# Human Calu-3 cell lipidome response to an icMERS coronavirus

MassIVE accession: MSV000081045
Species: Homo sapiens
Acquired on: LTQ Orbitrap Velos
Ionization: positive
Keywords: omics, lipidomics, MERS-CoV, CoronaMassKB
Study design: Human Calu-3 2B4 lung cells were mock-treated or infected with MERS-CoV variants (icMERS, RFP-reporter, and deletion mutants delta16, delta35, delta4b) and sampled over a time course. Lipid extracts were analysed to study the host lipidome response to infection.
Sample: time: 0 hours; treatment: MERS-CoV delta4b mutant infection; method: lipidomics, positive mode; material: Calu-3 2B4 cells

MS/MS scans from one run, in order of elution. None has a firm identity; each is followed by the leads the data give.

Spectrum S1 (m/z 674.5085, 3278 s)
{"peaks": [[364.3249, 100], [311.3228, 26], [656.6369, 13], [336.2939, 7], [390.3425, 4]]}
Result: Probably PE 32:0, C37H74NO8P, as [M+H-H2O]+. (p = 0.74)

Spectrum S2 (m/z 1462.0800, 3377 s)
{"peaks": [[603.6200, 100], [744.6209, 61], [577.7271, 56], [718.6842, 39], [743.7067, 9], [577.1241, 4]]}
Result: Ion formula probably C78H156N2NaO16P2+. Another ion of the same compound would help confirm this. Much of the strong signal is not assigned to this ion.

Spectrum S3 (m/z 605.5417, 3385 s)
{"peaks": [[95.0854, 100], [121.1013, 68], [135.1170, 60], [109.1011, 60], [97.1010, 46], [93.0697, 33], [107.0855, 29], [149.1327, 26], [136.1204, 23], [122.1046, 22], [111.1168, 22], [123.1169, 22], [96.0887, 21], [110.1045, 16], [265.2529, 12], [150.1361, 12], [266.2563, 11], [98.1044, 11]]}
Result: By mass alone: 149.1327 C11H17+, 135.1170 C10H15+, 123.1169 C9H15+, 121.1013 C9H13+, 111.1168 C8H15+, 109.1011 C8H13+, 107.0855 C8H11+, 97.1010 C7H13+, 95.0854 C7H11+, 93.0697 C7H9+. No confident formula. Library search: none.

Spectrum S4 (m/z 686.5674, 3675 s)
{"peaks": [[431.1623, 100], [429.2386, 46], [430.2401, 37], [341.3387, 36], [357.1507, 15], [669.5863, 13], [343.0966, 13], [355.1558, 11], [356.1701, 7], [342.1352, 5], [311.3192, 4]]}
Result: Composition C43H76NO5+; not identified further. A better scan would help confirm this. Much of the strong signal is not assigned to this ion.

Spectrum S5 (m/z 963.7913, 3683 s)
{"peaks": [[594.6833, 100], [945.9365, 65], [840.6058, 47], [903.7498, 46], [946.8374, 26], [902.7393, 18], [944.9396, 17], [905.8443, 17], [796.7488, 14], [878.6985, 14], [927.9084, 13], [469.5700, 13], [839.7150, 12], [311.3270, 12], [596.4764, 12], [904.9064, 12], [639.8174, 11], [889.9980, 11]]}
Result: Ion formula probably C57H107N2O9+. Another ion of the same compound would help confirm this.

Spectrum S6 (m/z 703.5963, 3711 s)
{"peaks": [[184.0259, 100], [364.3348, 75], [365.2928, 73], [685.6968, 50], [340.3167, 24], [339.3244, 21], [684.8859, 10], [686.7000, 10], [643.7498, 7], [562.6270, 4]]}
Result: Ion formula probably C43H79N2O5+. Another ion of the same compound would help confirm this.

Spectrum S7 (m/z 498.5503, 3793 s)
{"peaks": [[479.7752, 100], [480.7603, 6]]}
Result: Reads as inorganic or metal-containing ion. (p = 0.80)

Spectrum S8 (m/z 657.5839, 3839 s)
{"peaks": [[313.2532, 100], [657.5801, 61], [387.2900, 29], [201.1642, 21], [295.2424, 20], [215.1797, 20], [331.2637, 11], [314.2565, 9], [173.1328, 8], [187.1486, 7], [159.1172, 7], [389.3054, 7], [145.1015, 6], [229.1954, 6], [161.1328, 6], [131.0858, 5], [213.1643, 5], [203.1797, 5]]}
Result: By mass alone: 173.1328 C13H17+, 161.1328 C12H17+, 159.1172 C12H15+, 145.1015 C11H13+, 131.0858 C10H11+. No confident formula. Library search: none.

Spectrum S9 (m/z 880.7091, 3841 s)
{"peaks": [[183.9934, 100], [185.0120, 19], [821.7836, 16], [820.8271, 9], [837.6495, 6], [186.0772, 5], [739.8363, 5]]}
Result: Ion formula probably C52H99NO7P+. A better scan would help confirm this.

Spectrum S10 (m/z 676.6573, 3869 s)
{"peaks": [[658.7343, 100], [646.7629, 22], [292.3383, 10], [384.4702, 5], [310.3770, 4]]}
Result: Composition C44H86NO3+; not identified further. A better scan would help confirm this. Much of the strong signal is not assigned to this ion.

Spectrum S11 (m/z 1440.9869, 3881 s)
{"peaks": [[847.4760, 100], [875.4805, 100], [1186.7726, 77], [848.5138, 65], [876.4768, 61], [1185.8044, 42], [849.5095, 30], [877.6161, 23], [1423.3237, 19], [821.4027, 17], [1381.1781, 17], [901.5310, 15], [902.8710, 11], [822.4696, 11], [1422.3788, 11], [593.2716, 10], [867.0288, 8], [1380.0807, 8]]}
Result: Ion formula probably C79H144NO17P2+. Much of the strong signal is not assigned to this ion.

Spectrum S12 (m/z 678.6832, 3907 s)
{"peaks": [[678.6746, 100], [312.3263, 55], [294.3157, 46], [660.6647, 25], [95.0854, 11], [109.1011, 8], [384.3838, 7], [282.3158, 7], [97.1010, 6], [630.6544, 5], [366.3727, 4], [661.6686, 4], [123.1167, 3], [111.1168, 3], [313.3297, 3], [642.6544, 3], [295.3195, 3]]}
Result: By mass alone: 123.1167 C9H15+, 111.1168 C8H15+, 109.1011 C8H13+, 97.1010 C7H13+, 95.0854 C7H11+. No confident formula. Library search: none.

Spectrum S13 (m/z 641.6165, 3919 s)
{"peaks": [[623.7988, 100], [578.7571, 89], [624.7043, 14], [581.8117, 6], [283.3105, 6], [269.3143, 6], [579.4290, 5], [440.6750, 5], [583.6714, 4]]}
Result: Reads as inorganic or metal-containing ion. (p = 0.65)

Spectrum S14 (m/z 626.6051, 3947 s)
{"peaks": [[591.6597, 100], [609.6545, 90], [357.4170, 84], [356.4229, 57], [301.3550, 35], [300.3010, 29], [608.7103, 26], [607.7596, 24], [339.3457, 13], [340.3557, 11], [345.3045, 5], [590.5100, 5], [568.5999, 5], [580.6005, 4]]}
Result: Ion formula probably C39H80NO4+.

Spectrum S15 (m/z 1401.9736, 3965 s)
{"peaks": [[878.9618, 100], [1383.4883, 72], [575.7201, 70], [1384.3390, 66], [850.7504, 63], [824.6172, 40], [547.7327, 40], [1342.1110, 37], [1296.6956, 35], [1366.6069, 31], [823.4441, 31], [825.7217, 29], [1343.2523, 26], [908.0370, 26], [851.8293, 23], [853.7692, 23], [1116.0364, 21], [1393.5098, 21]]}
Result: Ion formula probably C77H143O17P2+. Another ion of the same compound would help confirm this. Much of the strong signal is not assigned to this ion.

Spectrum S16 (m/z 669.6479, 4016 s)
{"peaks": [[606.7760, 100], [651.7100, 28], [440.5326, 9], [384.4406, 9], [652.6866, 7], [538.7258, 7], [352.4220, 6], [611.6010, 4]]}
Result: Reads as inorganic or metal-containing ion. (p = 0.65)

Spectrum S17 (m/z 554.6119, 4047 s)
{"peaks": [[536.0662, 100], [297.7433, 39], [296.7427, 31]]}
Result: Reads as inorganic or metal-containing ion. (p = 0.65)

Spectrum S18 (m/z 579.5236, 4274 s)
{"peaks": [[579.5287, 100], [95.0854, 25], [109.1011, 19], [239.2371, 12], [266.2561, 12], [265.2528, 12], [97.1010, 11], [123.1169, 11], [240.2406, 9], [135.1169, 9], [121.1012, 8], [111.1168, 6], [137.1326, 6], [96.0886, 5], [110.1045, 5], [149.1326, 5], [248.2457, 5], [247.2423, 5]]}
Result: By mass alone: 149.1326 C11H17+, 137.1326 C10H17+, 135.1169 C10H15+, 123.1169 C9H15+, 121.1012 C9H13+, 111.1168 C8H15+, 109.1011 C8H13+, 97.1010 C7H13+, 95.0854 C7H11+. Candidate ion formulas, none certain: C39H67N2O+, score 0.09. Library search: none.

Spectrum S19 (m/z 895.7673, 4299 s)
{"peaks": [[895.7729, 100, "precursor"], [313.2527, 49, "C22H33O+"], [314.2559, 44], [591.5344, 42], [95.0853, 34, "C7H11+"], [109.1010, 25, "C8H13+"], [135.1168, 19, "C10H15+"], [613.5157, 18, "C38H70NaO4+"], [97.1010, 18, "C7H13+"], [121.1011, 18, "C9H13+"], [577.5187, 17], [201.1640, 15, "C15H21+"], [617.5499, 14], [265.2527, 12, "C18H33O+"], [123.1167, 12, "C9H15+"], [215.1794, 11, "C16H23+"], [149.1325, 11, "C11H17+"], [131.0857, 11, "C10H11+"]]}
Result: Ion formula probably C56H104NaO6+.

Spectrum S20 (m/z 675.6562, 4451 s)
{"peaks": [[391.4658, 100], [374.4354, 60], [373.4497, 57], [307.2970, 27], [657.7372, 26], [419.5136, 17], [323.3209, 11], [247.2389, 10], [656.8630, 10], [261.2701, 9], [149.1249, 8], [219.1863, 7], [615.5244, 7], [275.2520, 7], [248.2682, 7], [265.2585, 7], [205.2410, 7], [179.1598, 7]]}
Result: No confident formula. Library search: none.

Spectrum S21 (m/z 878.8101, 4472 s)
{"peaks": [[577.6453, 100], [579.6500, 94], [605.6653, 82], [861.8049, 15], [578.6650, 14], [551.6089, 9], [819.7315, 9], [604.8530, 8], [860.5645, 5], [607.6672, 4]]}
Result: Composition C55H108NO6+; not identified further. A better scan would help confirm this.

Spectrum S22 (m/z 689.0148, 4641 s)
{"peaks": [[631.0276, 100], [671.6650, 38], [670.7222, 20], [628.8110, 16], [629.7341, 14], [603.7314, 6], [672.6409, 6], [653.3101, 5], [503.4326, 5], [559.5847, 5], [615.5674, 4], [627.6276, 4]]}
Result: Reads as inorganic or metal-containing ion. A better scan would help confirm this. (p = 0.78)

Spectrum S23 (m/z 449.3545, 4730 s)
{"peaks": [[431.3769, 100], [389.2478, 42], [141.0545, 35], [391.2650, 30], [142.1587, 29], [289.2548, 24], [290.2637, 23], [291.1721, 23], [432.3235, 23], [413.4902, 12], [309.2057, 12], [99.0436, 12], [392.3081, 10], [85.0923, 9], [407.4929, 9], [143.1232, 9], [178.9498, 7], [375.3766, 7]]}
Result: By mass alone: 142.1587 C9H20N+, 141.0545 C7H9O3+. No confident formula. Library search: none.

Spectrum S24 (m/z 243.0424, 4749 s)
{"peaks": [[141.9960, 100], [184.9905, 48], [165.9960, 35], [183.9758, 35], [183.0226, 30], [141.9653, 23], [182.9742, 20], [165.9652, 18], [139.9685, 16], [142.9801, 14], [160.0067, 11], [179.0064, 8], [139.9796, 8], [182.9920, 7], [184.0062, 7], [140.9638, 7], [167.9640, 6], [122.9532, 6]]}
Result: Mass differences fit C2H4O2 to 183.0226. Candidate ion formulas, none certain: C9H11N2O4S+, score 0.67. Top candidate: [M+H]+ of C9H10N2O4S. Under C9H11N2O4S+: assigned ions: 184.9905 C7H5O4S+, 184.0062 C7H6NO3S+, 183.0226 C7H7N2O2S+, 165.9960 C7H4NO2S+, 160.0067 C5H6NO3S+, 142.9801 C5H3O3S+, 141.9960 C5H4NO2S+. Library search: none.

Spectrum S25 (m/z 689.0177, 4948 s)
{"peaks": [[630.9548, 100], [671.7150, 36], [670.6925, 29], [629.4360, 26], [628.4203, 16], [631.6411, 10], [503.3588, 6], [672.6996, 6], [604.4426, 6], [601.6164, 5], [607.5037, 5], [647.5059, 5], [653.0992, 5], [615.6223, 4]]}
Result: Reads as inorganic or metal-containing ion. (p = 0.65)

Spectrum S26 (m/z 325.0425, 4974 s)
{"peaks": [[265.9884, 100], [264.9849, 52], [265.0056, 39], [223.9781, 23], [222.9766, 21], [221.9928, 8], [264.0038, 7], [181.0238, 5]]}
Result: Reads as calcium adduct ion (CaC16H15NO2S+). (p = 0.63)

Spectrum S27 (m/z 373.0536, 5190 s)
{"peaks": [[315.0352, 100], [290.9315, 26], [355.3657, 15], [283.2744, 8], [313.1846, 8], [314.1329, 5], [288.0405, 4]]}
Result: Reads as inorganic or metal-containing ion. A better scan would help confirm this. (p = 0.78)
